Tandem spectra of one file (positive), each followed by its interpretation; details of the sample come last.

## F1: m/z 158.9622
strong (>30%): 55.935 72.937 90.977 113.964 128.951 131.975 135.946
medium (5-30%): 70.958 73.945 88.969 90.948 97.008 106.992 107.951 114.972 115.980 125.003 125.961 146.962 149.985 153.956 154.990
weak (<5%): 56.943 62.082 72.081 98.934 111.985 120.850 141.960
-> Reads as inorganic or metal-containing ion. Elutes at 4.6 min.

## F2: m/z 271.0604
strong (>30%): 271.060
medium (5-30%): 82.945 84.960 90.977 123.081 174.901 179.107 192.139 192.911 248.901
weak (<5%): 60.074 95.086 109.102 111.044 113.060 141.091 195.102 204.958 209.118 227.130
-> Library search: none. No confident formula. Small ions: 113.060 C6H9O2+. Elutes at 4.8 min.

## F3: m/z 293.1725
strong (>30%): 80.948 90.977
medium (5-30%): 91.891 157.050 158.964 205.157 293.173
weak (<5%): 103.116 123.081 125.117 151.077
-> Reads as inorganic or metal-containing ion. Elutes at 5.0 min.

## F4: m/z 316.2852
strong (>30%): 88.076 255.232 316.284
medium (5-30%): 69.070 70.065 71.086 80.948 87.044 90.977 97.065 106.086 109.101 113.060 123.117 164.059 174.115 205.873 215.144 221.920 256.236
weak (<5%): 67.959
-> Tentatively N,N-bis(2-hydroxyethyl)tetradecanamide, CCCCCCCCCCCCCC(=O)N(CCO)CCO or a related isomer (C18H37NO3, [M+H]+). Likely class: Fatty Acyls. Elutes at 5.5 min.
Possible structures for C18H37NO3 [M+H]+ (probability): N,N-bis(2-hydroxyethyl)tetradecanamide, CCCCCCCCCCCCCC(=O)N(CCO)CCO, p=56%; 2-(2-hydroxyethylamino)ethyl tetradecanoate, CCCCCCCCCCCCCC(=O)OCCNCCO, p=9%; something else, p=35%
Peak formulas, by exact mass: 69.070 = C5H9+; 70.065 = C4H8N+; 71.086 = C5H11+; 87.044 = C4H7O2+; 88.076 = C4H10NO+; 97.065 = C6H9O+; 106.086 = C4H12NO2+; 109.101 = C8H13+; 113.060 = C6H9O2+; 123.117 = C9H15+ (C9H23NO3 lost); 255.232 = C16H31O2+ (C2H7NO lost); 316.284 = precursor

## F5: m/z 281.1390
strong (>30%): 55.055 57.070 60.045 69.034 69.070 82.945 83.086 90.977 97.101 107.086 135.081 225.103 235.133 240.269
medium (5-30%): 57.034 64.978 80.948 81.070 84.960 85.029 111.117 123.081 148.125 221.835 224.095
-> The ion is C15H21O5+. A better scan would help confirm this. Elutes at 5.8 min.
Peak formulas, by exact mass: 55.055 = C4H7+; 57.034 = C3H5O+; 57.070 = C4H9+; 69.034 = C4H5O+; 69.070 = C5H9+; 81.070 = C6H9+; 83.086 = C6H11+ (C9H10O5 lost); 85.029 = C4H5O2+ (C11H16O3 lost); 97.101 = C7H13+ (C8H8O5 lost); 107.086 = C8H11+ (C7H10O5 lost); 111.117 = C8H15+ (C7H6O5 lost); 123.081 = C8H11O+ (C7H10O4 lost); 135.081 = C9H11O+ (C6H10O4 lost); 148.125 = C11H16+•; 235.133 = C14H19O3+ (CH2O2 lost)

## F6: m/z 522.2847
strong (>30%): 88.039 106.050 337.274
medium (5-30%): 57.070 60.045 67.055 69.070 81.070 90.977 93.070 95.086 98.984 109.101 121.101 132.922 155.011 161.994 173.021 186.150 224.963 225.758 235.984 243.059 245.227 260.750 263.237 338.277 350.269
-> A weak lead: LPS 18:2, C24H44NO9P, [M+H]+. Elutes at 6.1 min.
Peak formulas, by exact mass: 57.070 = C4H9+; 60.045 = C2H6NO+; 67.055 = C5H7+; 69.070 = C5H9+; 81.070 = C6H9+; 88.039 = C3H6NO2+; 93.070 = C7H9+; 95.086 = C7H11+; 98.984 = H4O4P+; 106.050 = C3H8NO3+; 109.101 = C8H13+; 121.101 = C9H13+; 155.011 = C3H8O5P+; 173.021 = C3H10O6P+; 186.150 = C10H20NO2+; 245.227 = C18H29+; 263.237 = C18H31O+; 337.274 = C21H37O3+ (C3H8NO6P lost); 350.269 = C21H36NO3+ (C3H9O6P lost)

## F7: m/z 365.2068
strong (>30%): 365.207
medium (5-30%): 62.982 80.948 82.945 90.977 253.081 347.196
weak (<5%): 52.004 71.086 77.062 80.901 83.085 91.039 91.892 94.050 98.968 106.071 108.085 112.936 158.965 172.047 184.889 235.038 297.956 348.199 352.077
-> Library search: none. No confident formula. Losses from the precursor: H2O to 347.196. Small ions: 91.039 C3H7O3+, 83.085 C6H11+, 71.086 C5H11+. Elutes at 6.6 min.

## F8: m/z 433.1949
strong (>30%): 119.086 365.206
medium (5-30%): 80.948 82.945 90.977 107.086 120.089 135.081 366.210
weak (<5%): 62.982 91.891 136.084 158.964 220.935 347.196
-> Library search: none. Candidate ion formulas, none certain: C26H29N2O2S+ (55% of fragment height). Small ions: 135.081 C9H11O+, 119.086 C9H11+, 107.086 C8H11+. Elutes at 6.6 min.

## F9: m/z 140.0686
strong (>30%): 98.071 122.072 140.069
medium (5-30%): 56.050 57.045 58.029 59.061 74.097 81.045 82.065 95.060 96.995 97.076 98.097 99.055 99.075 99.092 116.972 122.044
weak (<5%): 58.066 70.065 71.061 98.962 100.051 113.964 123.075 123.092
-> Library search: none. No confident formula. Small ions: 99.055 C4H7N2O+, 98.071 C4H8N3+, 95.060 C5H7N2+, 81.045 C4H5N2+, 59.061 C2H7N2+, 58.029 C2H4NO+, 56.050 C3H6N+. Elutes at 7.6 min.

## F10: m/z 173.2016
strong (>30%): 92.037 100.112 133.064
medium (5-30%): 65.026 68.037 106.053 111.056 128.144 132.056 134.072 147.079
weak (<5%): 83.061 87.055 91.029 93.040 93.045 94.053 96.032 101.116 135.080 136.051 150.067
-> Ion formula probably C10H25N2+. Elutes at 7.8 min.

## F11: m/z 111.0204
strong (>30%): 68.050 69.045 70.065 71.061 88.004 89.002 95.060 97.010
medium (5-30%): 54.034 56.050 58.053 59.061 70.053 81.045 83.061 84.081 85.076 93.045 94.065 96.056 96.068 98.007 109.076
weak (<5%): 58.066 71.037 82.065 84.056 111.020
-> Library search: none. No confident formula. Elutes at 8.1 min.

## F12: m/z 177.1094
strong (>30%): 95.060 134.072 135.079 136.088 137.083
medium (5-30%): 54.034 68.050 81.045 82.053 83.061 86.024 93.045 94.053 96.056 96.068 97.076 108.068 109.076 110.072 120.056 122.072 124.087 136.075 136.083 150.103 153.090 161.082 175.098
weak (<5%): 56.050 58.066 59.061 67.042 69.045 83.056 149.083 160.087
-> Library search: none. No confident formula. Small ions: 110.072 C5H8N3+, 109.076 C6H9N2+, 97.076 C5H9N2+, 96.056 C4H6N3+, 95.060 C5H7N2+, 83.061 C4H7N2+, 81.045 C4H5N2+. Elutes at 9.3 min.

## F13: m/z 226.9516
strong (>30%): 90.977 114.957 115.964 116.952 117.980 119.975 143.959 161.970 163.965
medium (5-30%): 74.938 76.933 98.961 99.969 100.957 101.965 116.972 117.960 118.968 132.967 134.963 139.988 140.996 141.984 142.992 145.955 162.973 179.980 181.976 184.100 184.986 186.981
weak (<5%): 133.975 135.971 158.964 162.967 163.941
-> Reads as inorganic or metal-containing ion. Elutes at 9.7 min.

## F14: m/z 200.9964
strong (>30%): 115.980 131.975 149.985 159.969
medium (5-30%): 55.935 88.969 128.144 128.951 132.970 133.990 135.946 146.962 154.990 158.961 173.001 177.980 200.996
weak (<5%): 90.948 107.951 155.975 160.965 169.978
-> Reads as inorganic or metal-containing ion. Elutes at 9.7 min.

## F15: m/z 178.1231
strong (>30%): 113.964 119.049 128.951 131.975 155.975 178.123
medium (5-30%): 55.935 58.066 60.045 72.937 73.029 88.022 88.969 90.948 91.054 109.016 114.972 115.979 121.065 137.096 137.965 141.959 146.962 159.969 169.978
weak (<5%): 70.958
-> Ion formula probably C11H16NO+. This spectrum alone may not be enough to confirm it. Some main peaks are unassigned, so the spectrum may be mixed. Elutes at 9.9 min.

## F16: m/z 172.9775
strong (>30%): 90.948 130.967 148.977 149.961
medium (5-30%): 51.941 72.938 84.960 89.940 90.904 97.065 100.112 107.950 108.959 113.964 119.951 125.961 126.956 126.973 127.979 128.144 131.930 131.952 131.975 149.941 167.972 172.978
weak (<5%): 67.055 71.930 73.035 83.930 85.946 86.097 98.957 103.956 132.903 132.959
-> Reads as inorganic or metal-containing ion. Elutes at 10.8 min.

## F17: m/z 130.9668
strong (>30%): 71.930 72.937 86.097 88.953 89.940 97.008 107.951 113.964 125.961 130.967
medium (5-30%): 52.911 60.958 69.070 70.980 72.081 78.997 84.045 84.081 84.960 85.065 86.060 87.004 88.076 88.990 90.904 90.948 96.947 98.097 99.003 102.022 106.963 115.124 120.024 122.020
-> Reads as iron adduct ion (FeC2H5NO2+). Elutes at 12.0 min.

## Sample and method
Sample origin: Rattus norvegicus
MS platform: Q Exactive
This injection: sex: male; time: baseline
Study: Nicotine Feeding Response Metabolomics
